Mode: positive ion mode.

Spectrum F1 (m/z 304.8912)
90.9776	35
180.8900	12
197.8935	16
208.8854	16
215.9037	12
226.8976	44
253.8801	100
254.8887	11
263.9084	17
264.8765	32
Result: Reads as inorganic or metal-containing ion. Confidence 0.80. tR 0.1 min.

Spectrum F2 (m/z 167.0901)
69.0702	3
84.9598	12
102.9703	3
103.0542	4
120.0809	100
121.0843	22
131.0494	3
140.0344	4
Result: Likely Phenylalanine, NC(Cc1ccccc1)C(=O)O (C9H11NO2, [M+H]+). The selected precursor is its M+1 isotope peak. Confidence 0.74. tR 0.9 min.

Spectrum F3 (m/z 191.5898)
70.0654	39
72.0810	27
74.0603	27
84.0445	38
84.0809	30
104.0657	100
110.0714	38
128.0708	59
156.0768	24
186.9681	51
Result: Not annotated. tR 0.4 min.

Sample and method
Organism: Mus musculus
Instrument: Q-Exactive
Preparation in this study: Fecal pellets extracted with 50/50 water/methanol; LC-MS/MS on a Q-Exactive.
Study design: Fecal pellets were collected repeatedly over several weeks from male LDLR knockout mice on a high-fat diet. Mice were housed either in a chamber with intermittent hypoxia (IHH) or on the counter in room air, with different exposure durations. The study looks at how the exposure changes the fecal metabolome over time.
Material: feces
Setting: On counter
Time: collection 5
Genotype: LDLR knockout
Medium: high-fat diet
Extract: 50/50 water/methanol
Treatment: room air control
Dose: 4 weeks
Latitude and longitude as deposited: 32.84 N, 117.26 W
Cage: 12
Dataset: Mouse Fecal Metabolites
Keywords: Mouse, Fecal, Feces
